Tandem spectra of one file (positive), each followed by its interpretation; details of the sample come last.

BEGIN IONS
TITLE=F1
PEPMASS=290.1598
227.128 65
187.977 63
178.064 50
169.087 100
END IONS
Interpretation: Ion formula probably C13H24NO6+. This scan alone may not settle the call. RT 19.5 min. Energy setting: 30.

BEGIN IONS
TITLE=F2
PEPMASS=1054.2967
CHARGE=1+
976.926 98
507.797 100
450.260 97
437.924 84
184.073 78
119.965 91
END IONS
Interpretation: Reads as siloxane background ion. This scan alone may not settle the call. (p = 0.93). RT 19.4 min. Energy setting: 30.

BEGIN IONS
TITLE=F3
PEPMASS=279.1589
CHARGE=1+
241.128 7
149.023 100 C8H5O3+
129.028 7
END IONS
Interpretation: Ion formula probably C16H23O4+. (p = 0.89). RT 19.5 min. Energy setting: 30.
Ranked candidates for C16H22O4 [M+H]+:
0.26 Dibutyl phthalate, CCCCOC(=O)c1ccccc1C(=O)OCCCC
0.05 Diisobutyl phthalate, CC(C)COC(=O)c1ccccc1C(=O)OCC(C)C
0.05 Octyl hydrogen phthalate, CCCCCCCCOC(=O)c1ccccc1C(=O)O
0.03 MEHP, CCCCC(CC)COC(=O)c1ccccc1C(=O)O
0.61 other

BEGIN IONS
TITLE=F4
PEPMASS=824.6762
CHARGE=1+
688.925 35
615.699 35
197.081 100 C10H13O4+
109.101 35 C8H13+
END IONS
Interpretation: Ion formula probably C52H90NO6+. RT 19.4 min. Energy setting: 30.

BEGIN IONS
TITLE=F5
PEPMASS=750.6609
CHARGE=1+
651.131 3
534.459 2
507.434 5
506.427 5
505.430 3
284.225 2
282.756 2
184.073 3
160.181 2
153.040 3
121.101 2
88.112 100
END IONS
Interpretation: Ion formula probably C46H88NO6+. This spectrum alone may not be enough to confirm it. (p = 0.68). RT 19.4 min. Energy setting: 30.

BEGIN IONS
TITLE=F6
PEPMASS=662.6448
551.330 51
495.265 100
439.204 25
419.207 10
263.236 27 C18H31O+
245.227 22 C18H29+
221.228 7
216.025 7
184.073 9
149.132 10 C11H17+
147.114 7
140.815 8
125.132 8 C9H17+
124.987 8
123.117 9 C9H15+
109.101 31 C8H13+
107.085 13 C8H11+
97.101 21 C7H13+
95.085 22 C7H11+
88.112 23 C5H14N+
85.973 7
83.086 18 C6H11+
81.070 19 C6H9+
END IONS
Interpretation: Composition C43H84NO3+; not identified further. Likely class: Sphingolipids. This scan alone may not settle the call. (p = 0.96). RT 19.4 min. Energy setting: 30.

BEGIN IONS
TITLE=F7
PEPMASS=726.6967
708.686 100 C45H90NO4+ (H2O lost)
690.675 33 C45H88NO3+ (2 H2O lost)
314.305 28 C19H40NO2+
296.294 85 C19H38NO+
278.285 23
197.081 46
86.967 11
END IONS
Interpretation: Likely formula C45H91NO5 ([M+H]+, ion C45H92NO5+). Likely class: Sphingolipids. (p = 0.94). RT 19.4 min. Energy setting: 30.

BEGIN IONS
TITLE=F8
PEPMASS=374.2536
238.198 13
102.128 23 C6H16N+
88.112 100 C5H14N+
74.096 29 C4H12N+
END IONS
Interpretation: Ion formula probably C19H36NO6+. (p = 0.57). RT 19.4 min. Energy setting: 30.

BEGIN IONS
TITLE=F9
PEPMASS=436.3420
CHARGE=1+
338.317 13
184.142 15
167.034 22 C8H7O4+
149.023 100 C8H5O3+
88.112 26
END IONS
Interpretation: Ion formula probably C26H46NO4+. (p = 0.90). RT 19.4 min. Energy setting: 30.

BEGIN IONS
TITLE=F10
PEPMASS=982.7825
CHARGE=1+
813.019 9
576.512 9 C33H71NO4P+
575.504 100
517.945 7
404.898 9
310.310 26 C20H40NO+
282.279 13 C18H36NO+
109.101 9 C8H13+
END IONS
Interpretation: [M+H]+ of C57H108NO9P; a weak lead is CCCCCCC=CCCCCCCCC(=O)OC(COC(=O)CCCCCCCC=CCCCCCCCC)COP(=O)(O)OCCNC(=O)CCCCCCCCCCCCCCCCC or something close to it. Likely class: Glycerophospholipids. (p = 0.52). RT 19.5 min. Energy setting: 30.

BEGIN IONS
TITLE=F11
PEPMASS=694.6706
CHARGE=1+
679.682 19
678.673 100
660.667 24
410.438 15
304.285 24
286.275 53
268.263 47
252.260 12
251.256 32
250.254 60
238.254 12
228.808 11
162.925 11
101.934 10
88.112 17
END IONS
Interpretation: Composition C44H88NO4+; not identified further. RT 19.4 min. Energy setting: 30.

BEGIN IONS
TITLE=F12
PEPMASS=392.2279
237.010 4
180.951 3
168.037 7
167.034 15 C8H7O4+
150.027 56
149.023 100 C8H5O3+
113.060 5 C6H9O2+
88.112 33 C5H14N+
71.086 15 C5H11+
57.070 12 C4H9+
END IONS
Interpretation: Ion formula probably C18H34NO8+. This spectrum alone may not be enough to confirm it. (p = 0.65) The spectrum may be mixed. RT 19.5 min. Energy setting: 30.

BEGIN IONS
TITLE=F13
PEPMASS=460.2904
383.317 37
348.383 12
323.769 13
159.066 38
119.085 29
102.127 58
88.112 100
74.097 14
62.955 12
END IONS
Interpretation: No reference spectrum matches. No confident formula. Fragments with one fitting formula: 119.085 C9H11+, 102.127 C6H16N+, 88.112 C5H14N+, 74.097 C4H12N+. The spectrum may be mixed. RT 19.4 min. Energy setting: 30.

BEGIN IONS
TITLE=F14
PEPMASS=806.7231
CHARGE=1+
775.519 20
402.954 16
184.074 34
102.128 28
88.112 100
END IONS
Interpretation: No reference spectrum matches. No confident formula. Fragments with one fitting formula: 102.128 C6H16N+, 88.112 C5H14N+. RT 19.4 min. Energy setting: 30.

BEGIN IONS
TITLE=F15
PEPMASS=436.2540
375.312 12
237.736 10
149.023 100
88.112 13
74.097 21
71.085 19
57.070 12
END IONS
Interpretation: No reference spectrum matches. No confident formula. Fragments with one fitting formula: 88.112 C5H14N+, 74.097 C4H12N+, 71.085 C5H11+, 57.070 C4H9+. The spectrum may be mixed. RT 19.4 min. Energy setting: 30.

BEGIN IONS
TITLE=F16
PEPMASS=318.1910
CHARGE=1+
161.169 93
101.060 95 C5H9O2+
99.044 100 C5H7O2+
64.061 84
END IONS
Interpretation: Ion formula probably C15H28NO6+. This scan alone may not settle the call. (p = 0.90). RT 19.5 min. Energy setting: 30.

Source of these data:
Organism or sample type: Caenorhabditis elegans
MS platform: Thermo Orbitrap ID-X Tribrid
This injection: time: day 1 adult; material: whole worms (day 1 adults); medium: NGM plates with OP50, 51 mM NaCl; method: positive mode lipidomics, C18; genotype: osm-8(dr170) ptr-23(dr180) double mutant; chromatography: Reversed phase; Thermo Accucore Vanquish C18+ UHPLC (100 x 2.1mm, 1.5um)
Project: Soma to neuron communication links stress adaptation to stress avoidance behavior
